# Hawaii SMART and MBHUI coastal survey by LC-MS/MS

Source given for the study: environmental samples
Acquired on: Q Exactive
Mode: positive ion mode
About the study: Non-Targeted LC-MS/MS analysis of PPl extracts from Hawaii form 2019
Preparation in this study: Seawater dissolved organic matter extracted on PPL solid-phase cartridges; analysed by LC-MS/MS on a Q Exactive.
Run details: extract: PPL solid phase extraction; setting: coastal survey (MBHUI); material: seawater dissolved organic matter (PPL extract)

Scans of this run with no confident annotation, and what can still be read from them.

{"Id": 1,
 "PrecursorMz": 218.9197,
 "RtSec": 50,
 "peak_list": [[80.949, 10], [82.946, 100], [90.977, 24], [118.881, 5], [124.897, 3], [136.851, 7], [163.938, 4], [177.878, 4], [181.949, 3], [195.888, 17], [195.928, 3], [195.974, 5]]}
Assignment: Reads as inorganic or metal-containing ion. Estimated probability 0.80.

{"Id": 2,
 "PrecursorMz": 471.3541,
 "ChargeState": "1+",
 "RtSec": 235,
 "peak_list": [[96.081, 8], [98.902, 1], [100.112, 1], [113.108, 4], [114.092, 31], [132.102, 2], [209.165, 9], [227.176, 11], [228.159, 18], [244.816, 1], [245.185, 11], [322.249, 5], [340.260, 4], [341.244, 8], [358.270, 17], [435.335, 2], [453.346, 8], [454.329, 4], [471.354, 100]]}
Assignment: Likely NCCCCCC(=O)NCCCCCC(=O)NCCCCCC(=O)NCCCCCC(=O)O (C24H46N4O5, [M+H]+). Estimated probability 0.77.
Possible structures for C24H46N4O5 [M+H]+ (probability): NCCCCCC(=O)NCCCCCC(=O)NCCCCCC(=O)NCCCCCC(=O)O: 0.77; something else: 0.23
Peak assignments: 96.081: C6H10N+; 100.112: C6H14N+; 113.108: C6H13N2+; 114.092: C6H12NO+ (*C(=O)CCCCCN); 132.102: C6H14NO2+ (*NCCCCCC(=O)O); 209.165: C12H21N2O+; 227.176: C12H23N2O2+ (*C(=O)CCCCCNC(=O)CCCCCN); 228.159: C12H22NO3+ (*CCCCCC(=O)NCCCCCC(=O)O); 322.249: C18H32N3O2+; 340.260: C18H34N3O3+ (*C(=O)CCCCCNC(=O)CCCCCNC(=O)CCCCCN); 341.244: C18H33N2O4+ (*CCCCCC(=O)NCCCCCC(=O)NCCCCCC(=O)O); 358.270: C18H36N3O4+ (*NCCCCCC(=O)NCCCCCC(=O)NCCCCCC(=O)O); 435.335: C24H43N4O3+; 453.346: C24H45N4O4+; 454.329: C24H44N3O5+; 471.354: C24H47N4O5+ precursor

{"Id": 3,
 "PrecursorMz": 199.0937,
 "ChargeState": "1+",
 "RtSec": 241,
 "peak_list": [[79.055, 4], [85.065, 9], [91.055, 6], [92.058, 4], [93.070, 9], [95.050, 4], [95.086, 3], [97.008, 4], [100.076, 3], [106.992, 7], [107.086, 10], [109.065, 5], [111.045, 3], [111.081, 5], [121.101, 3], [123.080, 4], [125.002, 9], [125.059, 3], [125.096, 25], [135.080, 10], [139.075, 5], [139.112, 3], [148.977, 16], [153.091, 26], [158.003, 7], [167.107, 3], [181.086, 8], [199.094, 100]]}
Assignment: Small ions: 85.065 C5H9O+. No formula scored well. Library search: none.

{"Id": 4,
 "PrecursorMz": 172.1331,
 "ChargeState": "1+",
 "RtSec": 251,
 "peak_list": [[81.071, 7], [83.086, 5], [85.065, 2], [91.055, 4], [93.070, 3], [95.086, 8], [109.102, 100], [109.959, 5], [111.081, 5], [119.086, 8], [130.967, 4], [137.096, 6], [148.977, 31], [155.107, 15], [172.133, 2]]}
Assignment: C9H18NO2+; most likely C9H14O2 as [M+NH4]+. No structure assigned. Estimated probability 0.82.
Peak assignments: 81.071: C6H9+; 83.086: C6H11+; 95.086: C7H11+; 109.102: C8H13+; 111.081: C7H11O+; 119.086: C9H11+; 137.096: C9H13O+; 155.107: C9H15O2+; 172.133: C9H18NO2+ precursor

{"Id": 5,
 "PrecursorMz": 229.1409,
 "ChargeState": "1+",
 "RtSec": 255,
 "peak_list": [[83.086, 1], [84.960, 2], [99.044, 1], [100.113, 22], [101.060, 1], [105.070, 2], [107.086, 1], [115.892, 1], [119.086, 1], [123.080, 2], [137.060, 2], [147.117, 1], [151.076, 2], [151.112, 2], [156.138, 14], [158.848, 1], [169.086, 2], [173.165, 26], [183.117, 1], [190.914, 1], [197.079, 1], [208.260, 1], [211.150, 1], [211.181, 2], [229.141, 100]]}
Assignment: Composition C10H22NaO4+; not identified further. This ion alone may not settle the call.

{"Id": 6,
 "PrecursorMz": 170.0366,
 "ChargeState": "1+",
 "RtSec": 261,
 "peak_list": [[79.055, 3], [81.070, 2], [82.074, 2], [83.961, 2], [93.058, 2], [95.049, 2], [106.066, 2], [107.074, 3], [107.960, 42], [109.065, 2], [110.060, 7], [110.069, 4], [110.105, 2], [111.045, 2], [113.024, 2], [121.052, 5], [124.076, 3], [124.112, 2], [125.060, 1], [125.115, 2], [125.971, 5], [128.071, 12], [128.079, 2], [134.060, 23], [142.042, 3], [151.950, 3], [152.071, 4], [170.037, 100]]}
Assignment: Tentative composition C8H9ClNO+.

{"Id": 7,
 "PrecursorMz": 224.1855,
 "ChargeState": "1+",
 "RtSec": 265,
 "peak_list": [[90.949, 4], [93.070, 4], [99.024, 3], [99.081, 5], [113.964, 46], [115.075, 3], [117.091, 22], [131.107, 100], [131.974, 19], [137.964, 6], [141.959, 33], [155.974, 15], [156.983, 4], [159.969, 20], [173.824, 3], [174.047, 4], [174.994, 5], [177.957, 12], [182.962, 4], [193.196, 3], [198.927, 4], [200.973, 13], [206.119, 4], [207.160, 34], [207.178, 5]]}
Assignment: C10H26NO4+; most likely C10H22O4 as [M+NH4]+. No structure assigned.

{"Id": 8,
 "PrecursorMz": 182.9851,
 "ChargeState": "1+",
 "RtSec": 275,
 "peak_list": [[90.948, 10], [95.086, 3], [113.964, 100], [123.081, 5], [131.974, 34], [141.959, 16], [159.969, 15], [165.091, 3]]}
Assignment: Reads as inorganic or metal-containing ion. Estimated probability 0.80.

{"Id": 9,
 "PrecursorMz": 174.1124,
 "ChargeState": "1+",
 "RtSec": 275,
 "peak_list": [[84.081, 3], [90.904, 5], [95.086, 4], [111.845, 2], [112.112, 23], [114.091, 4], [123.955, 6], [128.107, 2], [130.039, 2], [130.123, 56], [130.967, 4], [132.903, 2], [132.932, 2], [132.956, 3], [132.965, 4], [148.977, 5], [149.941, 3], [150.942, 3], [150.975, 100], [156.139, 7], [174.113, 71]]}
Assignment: Composition C8H16NO3+; not identified further. Possibly formed in the source.

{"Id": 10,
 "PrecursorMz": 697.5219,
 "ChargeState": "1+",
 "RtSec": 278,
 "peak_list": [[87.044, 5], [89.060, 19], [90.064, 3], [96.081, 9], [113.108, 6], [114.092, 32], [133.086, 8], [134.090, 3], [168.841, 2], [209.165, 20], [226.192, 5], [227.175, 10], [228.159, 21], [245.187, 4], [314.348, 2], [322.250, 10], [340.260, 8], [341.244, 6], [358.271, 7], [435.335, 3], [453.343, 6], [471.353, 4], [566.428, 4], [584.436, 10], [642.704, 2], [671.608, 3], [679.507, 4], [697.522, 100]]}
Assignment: Likely NCCCCCC(=O)NCCCCCC(=O)NCCCCCC(=O)NCCCCCC(=O)NCCCCCC(=O)NCCCCCC(=O)O (C36H68N6O7, [M+H]+). Estimated probability 0.75.
Possible structures for C36H68N6O7 [M+H]+ (probability): NCCCCCC(=O)NCCCCCC(=O)NCCCCCC(=O)NCCCCCC(=O)NCCCCCC(=O)NCCCCCC(=O)O: 0.75; something else: 0.25
Peak assignments: 87.044: C4H7O2+ (*CCCC(=O)O); 96.081: C6H10N+; 113.108: C6H13N2+; 114.092: C6H12NO+ (*C(=O)CCCCCN); 209.165: C12H21N2O+; 226.192: C12H24N3O+; 227.175: C12H23N2O2+ (*C(=O)CCCCCNC(=O)CCCCCN); 245.187: C12H25N2O3+ (*NCCCCCC(=O)NCCCCCC(=O)O); 322.250: C18H32N3O2+; 340.260: C18H34N3O3+ (*C(=O)CCCCCNC(=O)CCCCCNC(=O)CCCCCN); 341.244: C18H33N2O4+ (*CCCCCC(=O)NCCCCCC(=O)NCCCCCC(=O)O); 358.271: C18H36N3O4+ (*NCCCCCC(=O)NCCCCCC(=O)NCCCCCC(=O)O); 435.335: C24H43N4O3+; 453.343: C24H45N4O4+ (*C(=O)CCCCCNC(=O)CCCCCNC(=O)CCCCCNC(=O)CCCCCN); 471.353: C19H47N6O7+; 566.428: C30H56N5O5+; 697.522: C36H69N6O7+ precursor

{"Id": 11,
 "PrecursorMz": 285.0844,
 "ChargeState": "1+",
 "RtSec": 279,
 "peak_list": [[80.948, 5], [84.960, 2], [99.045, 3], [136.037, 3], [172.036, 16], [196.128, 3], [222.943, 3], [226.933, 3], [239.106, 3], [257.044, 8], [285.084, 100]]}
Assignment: Composition C13H14N2NaO4+; not identified further. This ion alone may not settle the call.

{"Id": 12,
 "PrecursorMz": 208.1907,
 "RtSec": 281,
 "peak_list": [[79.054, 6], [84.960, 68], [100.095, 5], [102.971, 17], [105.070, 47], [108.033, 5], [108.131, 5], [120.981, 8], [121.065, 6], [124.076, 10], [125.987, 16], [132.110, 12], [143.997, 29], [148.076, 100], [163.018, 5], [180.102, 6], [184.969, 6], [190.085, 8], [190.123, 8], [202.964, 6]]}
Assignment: Tentative composition C10H26NO3+. This spectrum alone may not be enough to confirm it. Much of the strong signal is not assigned to this ion.

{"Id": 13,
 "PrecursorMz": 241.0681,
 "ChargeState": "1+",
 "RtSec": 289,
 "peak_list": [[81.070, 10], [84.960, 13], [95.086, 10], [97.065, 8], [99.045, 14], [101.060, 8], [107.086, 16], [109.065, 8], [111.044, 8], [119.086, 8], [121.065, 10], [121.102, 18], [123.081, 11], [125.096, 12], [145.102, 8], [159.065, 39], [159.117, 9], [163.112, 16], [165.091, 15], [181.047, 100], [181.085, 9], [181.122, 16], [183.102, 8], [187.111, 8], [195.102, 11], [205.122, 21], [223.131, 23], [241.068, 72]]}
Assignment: [M+Na]+ of C9H14O6; a weak lead is triacetin, CC(=O)OCC(COC(C)=O)OC(C)=O or something close to it. Estimated probability 0.68.
Possible structures for C9H14O6 [M+Na]+ (probability): triacetin, CC(=O)OCC(COC(C)=O)OC(C)=O: 0.31; something else: 0.69
Peak assignments: 81.070: C6H9+; 95.086: C7H11+; 97.065: C6H9O+; 99.045: C5H7O2+; 101.060: C5H9O2+; 109.065: C7H9O+; 111.044: C6H7O2+; 121.065: C8H9O+; 123.081: C8H11O+; 159.065: C7H11O4+; 181.047: C7H10NaO4+; 241.068: C9H14NaO6+ precursor

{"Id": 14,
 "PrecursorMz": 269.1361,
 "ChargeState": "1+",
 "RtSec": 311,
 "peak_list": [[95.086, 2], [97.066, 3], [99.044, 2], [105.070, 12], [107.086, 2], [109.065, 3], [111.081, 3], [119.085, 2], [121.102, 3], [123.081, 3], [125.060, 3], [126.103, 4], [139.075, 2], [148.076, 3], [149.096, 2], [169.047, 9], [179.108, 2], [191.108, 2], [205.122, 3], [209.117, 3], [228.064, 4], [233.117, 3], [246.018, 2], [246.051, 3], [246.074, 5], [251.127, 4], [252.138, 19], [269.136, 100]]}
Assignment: Neutral losses: H2O to 251.127. Small ions: 126.103 C6H12N3+, 119.085 C9H11+, 111.081 C7H11O+, 107.086 C8H11+, 105.070 C8H9+, 99.044 C5H7O2+, 97.066 C6H9O+, 95.086 C7H11+. No formula scored well. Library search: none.

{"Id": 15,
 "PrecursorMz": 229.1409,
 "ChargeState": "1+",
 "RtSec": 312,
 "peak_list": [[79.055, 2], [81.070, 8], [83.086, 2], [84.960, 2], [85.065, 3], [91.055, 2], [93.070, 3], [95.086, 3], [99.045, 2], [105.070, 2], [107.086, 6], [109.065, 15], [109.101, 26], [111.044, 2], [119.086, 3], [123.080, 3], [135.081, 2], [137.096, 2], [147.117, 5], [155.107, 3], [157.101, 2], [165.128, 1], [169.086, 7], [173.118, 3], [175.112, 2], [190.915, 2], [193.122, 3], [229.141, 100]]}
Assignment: Likely Triethylene glycol monobutyl ether, CCCCOCCOCCOCCO or a close isomer (C10H22O4, [M+Na]+). This ion alone may not settle the call. Estimated probability 0.78.
Peak assignments: 79.055: C6H7+; 81.070: C6H9+; 83.086: C6H11+; 85.065: C5H9O+; 91.055: C7H7+; 93.070: C7H9+; 95.086: C7H11+; 99.045: C5H7O2+; 105.070: C8H9+; 107.086: C8H11+; 109.065: C7H9O+; 109.101: C8H13+; 119.086: C9H11+; 123.080: C8H11O+; 137.096: C9H13O+; 155.107: C9H15O2+; 173.118: C9H17O3+; 229.141: C10H22NaO4+ precursor
